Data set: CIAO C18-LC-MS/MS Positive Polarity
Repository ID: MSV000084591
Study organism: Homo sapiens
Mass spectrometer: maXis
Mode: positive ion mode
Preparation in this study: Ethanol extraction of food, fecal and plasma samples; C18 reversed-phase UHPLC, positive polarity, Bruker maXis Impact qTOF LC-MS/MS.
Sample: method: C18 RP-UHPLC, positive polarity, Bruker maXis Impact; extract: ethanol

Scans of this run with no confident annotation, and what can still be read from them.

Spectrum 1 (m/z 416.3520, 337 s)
81.0705	4 C6H9+
97.0631	5 C6H9O+
109.0630	5 C7H9O+
126.1265	6 C8H16N+
159.1154	5 C12H15+
161.1328	18 C12H17+
163.1103	3 C11H15O+
255.2099	11 C19H27+
273.2231	19 C19H29O+
295.1417	4
398.3427	17 C27H44NO+ loss of H2O
399.3366	4
414.3392	8
416.3524	100 C27H46NO2+ (precursor)
Annotation?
[M+H]+ of C27H45NO2; probably Tomatidine, CC1CCC2(NC1)OC1CC3C4CCC5CC(O)CCC5(C)C4CCC3(C)C1C2C or a near isomer. Likely class: Steroids and steroid derivatives.
Chance of each structure for C27H45NO2 [M+H]+: Tomatidine, CC1CCC2(NC1)OC1CC3C4CCC5CC(O)CCC5(C)C4CCC3(C)C1C2C: 0.48; CC1=C(CCC(C)CN)OC2CC3C4CCC5CC(O)CCC5(C)C4CCC3(C)C12: 0.13; COC1CCC2C(CCC3C2CCC2(C)C3CC3OC4(CCC(C)CN4)C(C)C32)C1: 0.06; CC1CCC2(NC1)OC1CC3C4CCC5CCCCC5(C)C4CCC3(C)C1(O)C2C (in silico): 0.03; something else: 0.30

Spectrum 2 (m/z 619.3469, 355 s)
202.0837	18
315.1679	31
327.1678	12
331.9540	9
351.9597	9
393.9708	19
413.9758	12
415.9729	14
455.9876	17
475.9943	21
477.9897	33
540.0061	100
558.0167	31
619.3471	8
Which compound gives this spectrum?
Tentative composition C33H48N4NaO6+. This scan alone may not settle the call. Much of the strong signal is not assigned to this ion.

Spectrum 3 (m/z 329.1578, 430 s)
81.0696	40 C6H9+
97.0647	49 C6H9O+
99.0427	68 C5H7O2+
109.1025	42 C8H13+
119.0879	35
121.1016	43 C9H13+
123.0409	47
123.0798	100
181.0826	36
183.0647	58 C9H11O4+
197.0772	85
255.1187	48
310.3123	36
312.3262	44
Annotation?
Tentative composition C16H25O7+. This spectrum alone may not be enough to confirm it.
Chance of each structure for C16H24O7 [M+H]+: Rhododendrin, CC(CCc1ccc(O)cc1)OC1OC(CO)C(O)C(O)C1O: 0.20; CC(O)CCc1ccc(OC2OC(CO)C(O)C(O)C2O)cc1: 0.05; something else: 0.75

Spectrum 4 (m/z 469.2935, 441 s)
98.9840	43 H4O4P+
123.0424	5
123.0802	3
135.1171	4 C10H15+
155.0104	100
173.0203	7 C3H10O6P+
189.1641	5 C14H21+
209.0787	5
229.0474	6
235.1681	5 C15H23O2+
317.2128	4 C20H29O3+
What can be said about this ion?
A weak lead: LPG O-16:1, C22H45O8P, [M+H]+.

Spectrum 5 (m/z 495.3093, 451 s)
95.0866	7 C7H11+
98.9842	39 H4O4P+
109.1007	6 C8H13+
123.0409	6
137.0597	3
137.0952	4
139.0740	3
155.0103	100 C3H8O5P+
156.0122	4
173.0209	15
177.0919	3
229.0468	7
237.1119	5
251.1263	4 C14H19O4+
Annotation?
Likely formula C24H47O8P ([M+H]+, ion C24H48O8P+). Likely class: Glycerophospholipids.

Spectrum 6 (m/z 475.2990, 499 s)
97.0663	5
123.0419	13
123.0817	10
137.0579	8
137.0943	4 C9H13O+
197.0803	7
251.0476	92
252.0508	15
255.1202	8
307.1113	100 C16H20O4P+
308.1149	19
363.1735	82 C20H28O4P+
364.1759	22
419.2358	10 C24H36O4P+ loss of C4H8
Annotation?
Likely formula C28H43O4P ([M+H]+, ion C28H44O4P+). Likely class: Organic phosphoric acids and derivatives.
Chance of each structure for C28H43O4P [M+H]+: bis(2,4-ditert-butylphenyl) hydrogen phosphate, CC(C)(C)c1ccc(OP(=O)(O)Oc2ccc(C(C)(C)C)cc2C(C)(C)C)c(C(C)(C)C)c1: 0.30; bis(2,6-ditert-butylphenyl) hydrogen phosphate, CC(C)(C)c1cccc(C(C)(C)C)c1OP(=O)(O)Oc1c(C(C)(C)C)cccc1C(C)(C)C: 0.07; CC(C)(C)CC(C)(C)c1ccc(OP(=O)(O)Oc2ccc(C(C)(C)CC(C)(C)C)cc2)cc1: 0.04; bis(3,5-ditert-butylphenyl) hydrogen phosphate, CC(C)(C)c1cc(OP(=O)(O)Oc2cc(C(C)(C)C)cc(C(C)(C)C)c2)cc(C(C)(C)C)c1: 0.03; something else: 0.56

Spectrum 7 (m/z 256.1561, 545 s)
91.0547	7 C7H7+
95.0855	8 C7H11+
97.0638	18 C6H9O+
109.1003	24 C8H13+
111.0440	13 C6H7O2+
121.1027	13
123.0803	25
131.0844	8 C10H11+
133.1006	8 C10H13+
137.0966	100 C9H13O+
139.0754	31 C8H11O2+
139.1109	19 C9H15O+
151.1143	7
179.1059	11 C11H15O2+ loss of C2H7NO2
What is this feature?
Ion formula C13H22NO4+; adduct and structure open. This scan alone may not settle the call.

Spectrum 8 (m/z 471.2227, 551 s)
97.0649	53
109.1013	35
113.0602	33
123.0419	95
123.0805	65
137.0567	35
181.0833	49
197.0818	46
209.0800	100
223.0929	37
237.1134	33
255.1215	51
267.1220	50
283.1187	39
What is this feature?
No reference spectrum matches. Formula: undetermined. Fragments with one fitting formula: 109.1013 C8H13+.

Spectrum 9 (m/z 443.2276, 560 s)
95.0857	37 C7H11+
109.0646	35 C7H9O+
109.1014	35 C8H13+
121.0638	36
123.0411	100
123.0802	53
151.0754	30 C9H11O2+
181.0859	44
183.0630	43
197.0783	57
209.0805	36
237.1106	61
251.1242	41 C12H20NaO4+
255.1214	77
What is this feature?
Likely formula C20H36O9 ([M+Na]+, ion C20H36NaO9+).

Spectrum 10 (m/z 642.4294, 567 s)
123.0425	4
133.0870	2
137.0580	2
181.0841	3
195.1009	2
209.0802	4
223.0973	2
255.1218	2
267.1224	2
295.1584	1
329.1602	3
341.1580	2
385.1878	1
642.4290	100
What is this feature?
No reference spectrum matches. Formula: undetermined.

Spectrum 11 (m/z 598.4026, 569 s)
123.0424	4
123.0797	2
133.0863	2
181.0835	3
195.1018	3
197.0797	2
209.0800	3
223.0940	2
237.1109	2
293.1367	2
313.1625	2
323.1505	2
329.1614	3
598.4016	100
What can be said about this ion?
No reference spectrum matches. Formula: undetermined.

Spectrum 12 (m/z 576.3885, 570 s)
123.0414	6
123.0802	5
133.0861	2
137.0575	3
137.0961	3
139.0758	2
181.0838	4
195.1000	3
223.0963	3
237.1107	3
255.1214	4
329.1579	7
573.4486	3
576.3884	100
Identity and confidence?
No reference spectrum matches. Formula: undetermined.

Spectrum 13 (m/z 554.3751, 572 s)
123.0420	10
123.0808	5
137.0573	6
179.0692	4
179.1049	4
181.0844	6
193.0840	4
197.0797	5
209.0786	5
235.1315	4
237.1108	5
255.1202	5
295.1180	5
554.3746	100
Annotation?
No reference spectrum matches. Formula: undetermined.

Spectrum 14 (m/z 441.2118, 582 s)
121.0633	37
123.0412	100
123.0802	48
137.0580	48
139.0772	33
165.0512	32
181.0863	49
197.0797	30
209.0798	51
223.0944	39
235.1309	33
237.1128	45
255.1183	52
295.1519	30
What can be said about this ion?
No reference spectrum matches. Formula: undetermined. Neutral losses: C6H10O4 to 295.1519.

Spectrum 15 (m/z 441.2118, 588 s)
97.0660	28 C6H9O+
109.1018	42 C8H13+
123.0420	100
123.0805	70
137.0579	32
137.0972	45 C9H13O+
181.0842	42
195.1000	41
209.0796	57
235.1337	27 C14H19O3+
237.1120	28
255.1231	43
295.1534	29
311.1499	29 C16H23O6+
Which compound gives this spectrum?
Tentative composition C20H34NaO9+. This scan alone may not settle the call.

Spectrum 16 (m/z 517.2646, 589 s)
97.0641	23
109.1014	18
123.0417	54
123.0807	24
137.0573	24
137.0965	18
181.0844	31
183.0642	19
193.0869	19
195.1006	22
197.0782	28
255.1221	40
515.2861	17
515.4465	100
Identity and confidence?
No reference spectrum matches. Formula: undetermined. Fragments with one fitting formula: 109.1014 C8H13+.

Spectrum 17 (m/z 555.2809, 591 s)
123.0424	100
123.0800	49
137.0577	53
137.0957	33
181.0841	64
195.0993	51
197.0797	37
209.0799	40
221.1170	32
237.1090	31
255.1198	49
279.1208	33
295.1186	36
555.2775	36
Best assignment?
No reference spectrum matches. Formula candidates: C28H43O11+ (96% of fragment height).

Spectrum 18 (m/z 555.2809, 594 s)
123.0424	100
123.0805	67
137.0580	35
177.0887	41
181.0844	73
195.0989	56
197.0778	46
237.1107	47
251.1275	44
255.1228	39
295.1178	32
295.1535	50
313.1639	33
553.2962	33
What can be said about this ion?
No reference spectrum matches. Formula candidates: C28H43O11+ (90% of fragment height).

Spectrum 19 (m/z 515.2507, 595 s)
123.0422	100
123.0809	55
137.0581	46
137.0956	33 C9H13O+
181.0848	80
195.1004	69
209.0794	37
223.0967	39
237.1100	46
255.1221	56
267.1218	32
269.1375	38
325.1636	34
513.2672	35
What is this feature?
Tentative composition C21H35N6O9+. This spectrum alone may not be enough to confirm it.

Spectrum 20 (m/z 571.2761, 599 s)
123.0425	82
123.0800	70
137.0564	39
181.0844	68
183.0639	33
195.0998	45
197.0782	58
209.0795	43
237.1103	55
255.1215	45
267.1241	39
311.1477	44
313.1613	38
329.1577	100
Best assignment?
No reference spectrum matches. Formula candidates: C28H43O12+ (91% of fragment height).

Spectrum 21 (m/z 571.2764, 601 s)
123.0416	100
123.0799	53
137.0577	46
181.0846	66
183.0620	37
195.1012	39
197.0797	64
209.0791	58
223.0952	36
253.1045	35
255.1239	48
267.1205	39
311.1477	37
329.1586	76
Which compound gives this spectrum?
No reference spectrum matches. Formula: undetermined.

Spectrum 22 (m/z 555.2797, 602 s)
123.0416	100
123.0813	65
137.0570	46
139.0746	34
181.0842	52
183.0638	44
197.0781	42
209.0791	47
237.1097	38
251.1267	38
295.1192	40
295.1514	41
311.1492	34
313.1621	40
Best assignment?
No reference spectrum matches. Formula: undetermined.

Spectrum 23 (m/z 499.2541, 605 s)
97.0643	28 C6H9O+
123.0416	100
123.0804	68
137.0568	36
139.0756	28 C8H11O2+
177.0895	34
179.1052	29
181.0852	58
193.0829	28 C9H14NaO3+
197.0798	42
209.0797	29
223.0948	29
237.1092	49
255.1221	43
Identity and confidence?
Tentative composition C23H40NaO10+.

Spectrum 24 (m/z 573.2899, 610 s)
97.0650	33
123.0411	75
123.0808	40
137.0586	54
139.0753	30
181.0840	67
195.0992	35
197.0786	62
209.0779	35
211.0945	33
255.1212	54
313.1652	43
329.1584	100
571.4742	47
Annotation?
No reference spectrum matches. Formula candidates: C26H46NaO12+ (95% of fragment height).

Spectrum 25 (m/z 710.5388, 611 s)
123.0415	18
145.1021	19 C11H13+
209.0791	14
227.1440	15 C16H19O+
245.1553	16 C16H21O2+
309.2594	100 C23H33+
310.2624	22
329.1595	14
337.2551	63
355.2658	94 C24H35O2+
356.2675	28
412.2872	26 C26H38NO3+
430.2969	55 C26H40NO4+
431.2991	14
Which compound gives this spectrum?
Likely formula C44H71NO6 ([M+H]+, ion C44H72NO6+).
Chance of each structure for C44H71NO6 [M+H]+: CCCCCC=CCC=CCCCCCCCC(=O)OC1CCC2(C)C(CCC3C2CC(=O)C2(C)C(C(C)CCC(=O)NCC(=O)O)CCC32)C1 (in silico): 0.18; something else: 0.82

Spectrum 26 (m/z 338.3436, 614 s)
95.0845	47 C7H11+
107.0851	33 C8H11+
109.1006	29 C8H13+
111.0835	42
121.1016	49 C9H13+
123.0411	28
123.0809	98
123.1154	32 C9H15+
135.1167	25 C10H15+
137.0965	53 C9H13O+
181.0854	35
183.0617	29
193.0848	28
209.0796	100
What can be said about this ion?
Tentative composition C22H44NO+.

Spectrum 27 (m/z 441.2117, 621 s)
109.1005	35 C8H13+
113.0596	29 C6H9O2+
123.0422	100
123.0810	58
124.0868	47
137.0569	30
137.0973	31 C9H13O+
179.1053	30
181.0835	42
197.0780	43
209.0797	39
235.1316	40
237.1100	60
255.1213	62
Identity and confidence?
Likely formula C20H34O9 ([M+Na]+, ion C20H34NaO9+). This scan alone may not settle the call.

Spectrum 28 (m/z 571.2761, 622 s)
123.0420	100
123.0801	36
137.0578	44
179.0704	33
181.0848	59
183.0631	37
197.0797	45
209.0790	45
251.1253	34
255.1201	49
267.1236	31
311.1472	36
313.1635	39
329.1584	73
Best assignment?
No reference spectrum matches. Formula candidates: C28H43O12+ (100% of fragment height).

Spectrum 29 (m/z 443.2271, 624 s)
97.0646	34 C6H9O+
109.1014	37 C8H13+
123.0418	100
123.0797	88
124.0862	55
177.0891	39
181.0846	58
183.0613	35 C7H12NaO4+
193.0835	34
197.0781	39
237.1100	36
237.1462	33
255.1198	61
313.1613	33
Best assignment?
Likely formula C20H36O9 ([M+Na]+, ion C20H36NaO9+).
